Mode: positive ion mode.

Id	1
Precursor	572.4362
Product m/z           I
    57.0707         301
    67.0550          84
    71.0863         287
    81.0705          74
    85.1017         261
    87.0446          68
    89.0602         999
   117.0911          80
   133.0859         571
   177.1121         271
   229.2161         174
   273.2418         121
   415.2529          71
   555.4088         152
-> Main product ions: 133.0859 C6H13O3+, 89.0602 C4H9O2+. [M+NH4]+ of C28H58O10; a weak lead is CCCCCCCCCCOCCOCCOCCOCCOCCOCCOCCOCCOCCO or something close to it. Class: Organooxygen compounds. (p = 0.52). CE 27.5.
Candidates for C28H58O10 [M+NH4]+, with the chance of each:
CCCCCCCCCCOCCOCCOCCOCCOCCOCCOCCOCCOCCO (0.52)
CC(C)CCCCCCCOCCOCCOCCOCCOCCOCCOCCOCCOCCO (0.04)
other (0.44)

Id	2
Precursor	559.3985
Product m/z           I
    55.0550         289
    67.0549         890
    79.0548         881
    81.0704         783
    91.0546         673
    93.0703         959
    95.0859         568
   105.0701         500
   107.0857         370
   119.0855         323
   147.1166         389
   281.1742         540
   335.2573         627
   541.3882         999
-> Assigned ions: 541.3882 C34H53O5+, 93.0703 C7H9+, 67.0549 C5H7+. Best ion formula, uncertain: C34H55O6+. (p = 0.81). CE 27.5.

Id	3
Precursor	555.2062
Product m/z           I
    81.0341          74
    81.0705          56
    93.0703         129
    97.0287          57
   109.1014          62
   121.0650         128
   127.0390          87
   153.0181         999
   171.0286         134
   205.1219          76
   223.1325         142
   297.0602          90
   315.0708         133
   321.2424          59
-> Main product ions: 223.1325 C13H19O3+, 171.0286 C7H7O5+, 153.0181 C7H5O4+. [M+H]+ of C26H34O13; a weak lead is CC(C=CC1(O)C2(C)COC1(C)CC(=O)C2)OC1OC(COC(=O)c2cc(O)c(O)c(O)c2)C(O)C(O)C1O or something close to it. (p = 0.50). CE 27.5.
Candidates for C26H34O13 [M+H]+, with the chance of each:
CC(C=CC1(O)C2(C)COC1(C)CC(=O)C2)OC1OC(COC(=O)c2cc(O)c(O)c(O)c2)C(O)C(O)C1O (0.15)
other (0.85)

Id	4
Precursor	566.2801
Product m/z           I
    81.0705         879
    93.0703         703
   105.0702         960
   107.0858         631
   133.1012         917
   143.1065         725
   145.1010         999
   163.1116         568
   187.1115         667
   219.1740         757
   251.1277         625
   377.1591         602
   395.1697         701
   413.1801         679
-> Main product ions: 145.1010 C11H13+, 105.0702 C8H9+. Best ion formula, uncertain: C25H44NO13+. (p = 0.59). CE 27.5.

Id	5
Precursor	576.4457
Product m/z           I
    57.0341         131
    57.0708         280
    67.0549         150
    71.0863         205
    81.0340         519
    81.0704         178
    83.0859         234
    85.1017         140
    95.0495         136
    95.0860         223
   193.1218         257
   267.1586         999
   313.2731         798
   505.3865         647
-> Fragments: 313.2731 C19H37O3+, 267.1586 C15H23O4+, 81.0340 C5H5O+, 57.0708 C4H9+. Best ion formula, uncertain: C31H62NO8+. CE 27.5.

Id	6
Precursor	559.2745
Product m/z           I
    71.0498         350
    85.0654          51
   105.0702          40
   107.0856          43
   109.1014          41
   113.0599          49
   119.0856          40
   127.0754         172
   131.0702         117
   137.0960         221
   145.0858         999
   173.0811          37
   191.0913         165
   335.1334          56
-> Best ion formula, uncertain: C27H43O12+. (p = 0.57). CE 27.5.

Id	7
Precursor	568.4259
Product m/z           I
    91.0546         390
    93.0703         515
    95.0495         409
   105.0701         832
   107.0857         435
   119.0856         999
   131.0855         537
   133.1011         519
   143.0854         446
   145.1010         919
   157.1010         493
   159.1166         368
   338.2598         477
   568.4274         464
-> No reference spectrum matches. Formula candidates: C38H54N3O+, score 0.28. Small ions: 145.1010 C11H13+, 119.0856 C9H11+, 105.0701 C8H9+. CE 27.5.

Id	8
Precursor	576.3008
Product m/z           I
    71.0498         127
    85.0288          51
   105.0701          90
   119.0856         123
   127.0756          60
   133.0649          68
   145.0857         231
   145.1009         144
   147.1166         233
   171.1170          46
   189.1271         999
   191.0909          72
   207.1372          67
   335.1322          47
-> Fragments: 189.1271 C13H17O+, 147.1166 C11H15+, 145.0857 C7H13O3+. Best ion formula, uncertain: C27H46NO12+. (p = 0.84). CE 27.5.

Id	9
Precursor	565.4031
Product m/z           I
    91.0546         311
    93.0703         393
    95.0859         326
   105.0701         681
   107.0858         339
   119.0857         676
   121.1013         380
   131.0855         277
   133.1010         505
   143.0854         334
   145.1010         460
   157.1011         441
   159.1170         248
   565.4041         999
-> Fragments: 133.1010 C10H13+, 119.0857 C9H11+, 105.0701 C8H9+. [M+H]+ of C40H52O2; a weak lead is CC(C#CC1=C(C)CC(O)CC1(C)C)=CC=CC(C)=CC=CC=C(C)C=CC=C(C)C#CC1C(C)=CC(O)CC1(C)C or something close to it. Class: Prenol lipids. (p = 0.51). CE 27.5.
Candidates, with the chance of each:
violaxanthin, CC(C=CC=C(C)C=CC12OC1(C)CC(O)CC2(C)C)=CC=CC=C(C)C=CC=C(C)C=CC12OC1(C)CC(O)CC2(C)C as [M+H-2H2O]+ (0.05)
CC(C#CC1=C(C)CC(O)CC1(C)C)=CC=CC(C)=CC=CC=C(C)C=CC=C(C)C#CC1C(C)=CC(O)CC1(C)C as [M+H]+ (0.05)
other (0.90)

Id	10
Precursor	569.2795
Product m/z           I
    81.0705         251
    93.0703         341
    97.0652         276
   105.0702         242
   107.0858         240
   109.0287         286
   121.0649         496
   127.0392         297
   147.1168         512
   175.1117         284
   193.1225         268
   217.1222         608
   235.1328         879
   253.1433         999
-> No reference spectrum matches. Formula candidates: C25H45O14+, score 0.90. Top candidate: [M+H]+ of C25H44O14. If C25H45O14+: peaks explained: 253.1433 C14H21O4+, 235.1328 C14H19O3+, 217.1222 C14H17O2+, 147.1168 C11H15+. CE 27.5.

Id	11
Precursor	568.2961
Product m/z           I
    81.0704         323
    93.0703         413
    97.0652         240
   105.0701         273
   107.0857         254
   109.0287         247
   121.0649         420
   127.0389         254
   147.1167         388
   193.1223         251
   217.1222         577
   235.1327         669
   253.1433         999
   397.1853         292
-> Peaks explained: 253.1433 C14H21O4+, 235.1327 C14H19O3+, 217.1222 C14H17O2+, 147.1167 C11H15+, 121.0649 C8H9O+, 93.0703 C7H9+. Best ion formula, uncertain: C25H46NO13+. (p = 0.58). CE 27.5.
Candidates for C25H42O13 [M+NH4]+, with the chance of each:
COC1CC(C2OC3CC(O)CC(O)C3CC2OC2OC(COC(C)=O)C(O)C(O)C2O)CC(OC)C1O (0.15)
other (0.85)

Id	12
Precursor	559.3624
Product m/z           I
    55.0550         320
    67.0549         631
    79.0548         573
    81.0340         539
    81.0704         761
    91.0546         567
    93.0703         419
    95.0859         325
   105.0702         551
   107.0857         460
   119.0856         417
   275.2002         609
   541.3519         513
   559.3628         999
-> Main product ions: 81.0704 C6H9+, 67.0549 C5H7+. Best ion formula, uncertain: C33H51O7+. (p = 0.81). CE 27.5.

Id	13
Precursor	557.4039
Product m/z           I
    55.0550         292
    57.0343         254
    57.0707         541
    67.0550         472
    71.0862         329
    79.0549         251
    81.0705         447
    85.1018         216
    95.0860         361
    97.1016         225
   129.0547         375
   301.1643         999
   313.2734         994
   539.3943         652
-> Peaks explained: 539.3943 C31H55O7+, 313.2734 C19H37O3+, 301.1643 C15H25O6+, 57.0707 C4H9+. Best ion formula, uncertain: C31H57O8+. CE 27.5.

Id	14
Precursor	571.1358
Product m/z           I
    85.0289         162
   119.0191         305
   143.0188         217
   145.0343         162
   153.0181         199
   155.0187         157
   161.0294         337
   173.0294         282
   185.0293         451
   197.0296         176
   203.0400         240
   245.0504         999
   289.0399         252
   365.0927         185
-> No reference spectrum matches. No formula scored well. Small ions: 85.0289 C4H5O2+. CE 27.5.

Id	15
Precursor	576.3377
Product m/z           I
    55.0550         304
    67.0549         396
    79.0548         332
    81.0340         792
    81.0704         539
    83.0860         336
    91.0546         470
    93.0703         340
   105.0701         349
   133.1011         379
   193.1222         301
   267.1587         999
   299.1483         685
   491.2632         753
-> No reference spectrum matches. Formula candidates: C28H50NO11+, score 0.58. Small ions: 91.0546 C7H7+, 81.0704 C6H9+, 81.0340 C5H5O+. Commonly read as 91.0546 (benzyl or tropylium), though other structures fit. CE 27.5.

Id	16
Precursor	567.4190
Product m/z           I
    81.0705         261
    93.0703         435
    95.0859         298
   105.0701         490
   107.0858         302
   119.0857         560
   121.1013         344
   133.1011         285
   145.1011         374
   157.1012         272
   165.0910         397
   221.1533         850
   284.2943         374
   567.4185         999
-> Peaks explained: 221.1533 C14H21O2+, 119.0857 C9H11+. C40H55O2+; most likely C40H54O2 as [M+H]+. No structure assigned. Class: Prenol lipids. (p = 0.80). CE 27.5.
Candidates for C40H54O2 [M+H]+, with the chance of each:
Diatoxanthin, CC(C#CC1=C(C)CC(O)CC1(C)C)=CC=CC(C)=CC=CC=C(C)C=CC=C(C)C=CC1=C(C)CC(O)CC1(C)C (0.07)
CC(C#CC1=C(C)CCCC1(C)C)=CC=CC(C)=CC=CC=C(C)C=CC=C(C)C=CC12OC(CC1(C)C)CC2(C)O (in silico) (0.03)
other (0.90)

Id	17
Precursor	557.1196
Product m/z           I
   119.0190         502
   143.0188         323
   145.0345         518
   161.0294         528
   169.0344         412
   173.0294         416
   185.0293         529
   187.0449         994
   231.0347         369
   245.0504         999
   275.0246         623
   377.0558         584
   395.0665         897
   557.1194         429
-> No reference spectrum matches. No formula scored well. CE 27.5.

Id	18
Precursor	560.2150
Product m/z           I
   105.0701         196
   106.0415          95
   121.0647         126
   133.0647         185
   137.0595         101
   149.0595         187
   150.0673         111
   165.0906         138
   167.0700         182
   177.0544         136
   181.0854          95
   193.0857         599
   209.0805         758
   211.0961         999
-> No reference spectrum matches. No formula scored well. Small ions: 121.0647 C8H9O+, 105.0701 C8H9+. CE 27.5.

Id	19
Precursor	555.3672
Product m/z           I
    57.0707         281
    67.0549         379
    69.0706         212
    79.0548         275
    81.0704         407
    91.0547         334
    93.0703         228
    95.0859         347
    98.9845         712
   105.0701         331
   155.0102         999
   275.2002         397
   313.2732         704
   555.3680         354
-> Ion formula C34H51O6+; adduct and structure open. (p = 0.98). CE 27.5.

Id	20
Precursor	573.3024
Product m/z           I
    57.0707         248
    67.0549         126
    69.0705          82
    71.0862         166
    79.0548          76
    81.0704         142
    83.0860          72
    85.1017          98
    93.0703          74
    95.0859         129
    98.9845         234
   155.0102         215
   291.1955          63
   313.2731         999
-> Probably LPI 16:0, C25H49O12P, as [M+H]+. (p = 0.77). CE 27.5.

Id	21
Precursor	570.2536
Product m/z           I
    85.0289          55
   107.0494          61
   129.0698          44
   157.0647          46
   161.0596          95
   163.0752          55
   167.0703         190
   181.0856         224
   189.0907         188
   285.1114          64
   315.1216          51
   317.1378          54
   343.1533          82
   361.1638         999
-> Fragment formulas: 361.1638 C20H25O6+, 189.0907 C12H13O2+, 181.0856 C10H13O3+, 167.0703 C9H11O3+. [M+NH4]+ of C27H36O12; a weak lead is COc1cc(C2Oc3c(OC)cc(CCCO)cc3C2COC2OC(CO)C(O)C(O)C2O)cc(OC)c1O or something close to it. Class: 2-arylbenzofuran flavonoids. (p = 0.52). CE 27.5.
Candidates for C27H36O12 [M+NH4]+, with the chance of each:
COc1cc(C2Oc3c(OC)cc(CCCO)cc3C2COC2OC(CO)C(O)C(O)C2O)cc(OC)c1O (0.29)
other (0.71)

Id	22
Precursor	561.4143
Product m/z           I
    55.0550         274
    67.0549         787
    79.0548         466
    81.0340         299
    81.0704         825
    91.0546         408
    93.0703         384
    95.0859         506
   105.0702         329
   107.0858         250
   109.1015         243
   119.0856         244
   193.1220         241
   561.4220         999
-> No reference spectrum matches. No formula scored well. Small ions: 95.0859 C7H11+, 81.0704 C6H9+, 79.0548 C6H7+. CE 27.5.

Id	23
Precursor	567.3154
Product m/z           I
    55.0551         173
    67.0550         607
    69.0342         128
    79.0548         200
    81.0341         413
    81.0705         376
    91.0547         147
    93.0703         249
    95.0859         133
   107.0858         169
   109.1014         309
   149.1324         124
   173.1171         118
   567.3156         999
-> Peaks explained: 109.1014 C8H13+, 93.0703 C7H9+, 81.0705 C6H9+, 81.0341 C5H5O+, 79.0548 C6H7+, 67.0550 C5H7+. Best ion formula, uncertain: C30H47O10+. (p = 0.81). CE 27.5.

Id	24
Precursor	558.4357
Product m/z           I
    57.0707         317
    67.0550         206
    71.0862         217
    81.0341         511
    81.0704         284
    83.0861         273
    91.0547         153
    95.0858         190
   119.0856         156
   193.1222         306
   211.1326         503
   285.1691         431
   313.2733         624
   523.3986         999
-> Main product ions: 523.3986 C31H55O6+, 313.2733 C19H37O3+, 285.1691 C15H25O5+, 211.1326 C12H19O3+, 81.0341 C5H5O+, 57.0707 C4H9+. Best ion formula, uncertain: C31H60NO7+. CE 27.5.

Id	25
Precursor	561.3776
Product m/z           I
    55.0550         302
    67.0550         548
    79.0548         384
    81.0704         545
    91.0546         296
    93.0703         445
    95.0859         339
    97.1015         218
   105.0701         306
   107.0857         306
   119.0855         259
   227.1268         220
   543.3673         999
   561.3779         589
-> Fragments: 543.3673 C33H51O6+, 95.0859 C7H11+, 93.0703 C7H9+, 81.0704 C6H9+, 79.0548 C6H7+, 67.0550 C5H7+. C33H53O7+; most likely C33H52O7 as [M+H]+. No structure assigned. (p = 0.75). CE 27.5.

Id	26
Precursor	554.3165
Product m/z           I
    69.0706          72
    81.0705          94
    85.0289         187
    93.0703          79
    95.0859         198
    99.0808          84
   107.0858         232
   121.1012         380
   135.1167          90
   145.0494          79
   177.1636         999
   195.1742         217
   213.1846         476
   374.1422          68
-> Main product ions: 213.1846 C13H25O2+, 177.1636 C13H21+, 121.1012 C9H13+, 107.0858 C8H11+. [M+NH4]+ of C25H44O12; a weak lead is CC1=C(CCC(C)OC2OC(CO)C(O)C(O)C2O)C(C)(C)CC(OC2OC(CO)C(O)C(O)C2O)C1 or something close to it. (p = 0.51). CE 27.5.

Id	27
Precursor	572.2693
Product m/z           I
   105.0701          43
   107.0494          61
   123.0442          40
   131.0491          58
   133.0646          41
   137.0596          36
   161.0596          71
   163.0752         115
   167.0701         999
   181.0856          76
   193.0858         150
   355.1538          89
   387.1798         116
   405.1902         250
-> Fragments: 405.1902 C22H29O7+, 167.0701 C9H11O3+. [M+NH4]+ of C27H38O12; a weak lead is Ssioriside, COc1cc(CC(CO)C(COC2OCC(O)C(O)C2O)Cc2cc(OC)c(O)c(OC)c2)cc(OC)c1O or something close to it. Class: Lignan glycosides. (p = 0.69). CE 27.5.
Candidates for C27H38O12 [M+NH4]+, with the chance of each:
Ssioriside, COc1cc(CC(CO)C(COC2OCC(O)C(O)C2O)Cc2cc(OC)c(O)c(OC)c2)cc(OC)c1O (0.69)
other (0.31)

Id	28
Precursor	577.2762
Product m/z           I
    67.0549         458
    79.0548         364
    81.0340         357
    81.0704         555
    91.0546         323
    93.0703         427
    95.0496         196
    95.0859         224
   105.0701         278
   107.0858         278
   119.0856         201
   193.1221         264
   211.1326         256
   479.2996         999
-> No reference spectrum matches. No formula scored well. Neutral losses: H3PO4 to 479.2996. Small ions: 93.0703 C7H9+, 81.0704 C6H9+, 79.0548 C6H7+. CE 27.5.

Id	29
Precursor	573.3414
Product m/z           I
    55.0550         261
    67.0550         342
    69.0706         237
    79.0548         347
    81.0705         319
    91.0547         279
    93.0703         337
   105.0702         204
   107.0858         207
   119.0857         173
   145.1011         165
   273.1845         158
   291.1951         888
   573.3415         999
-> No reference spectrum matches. No formula scored well. Small ions: 93.0703 C7H9+, 81.0705 C6H9+, 79.0548 C6H7+. CE 27.5.

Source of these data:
Study organism: Quercus aliena var. acutiserrata
Instrument: Q Exactive
Project: Reference metabolome of Quercus aliena var. acutiserrata, several tissues, redundant spectra removed
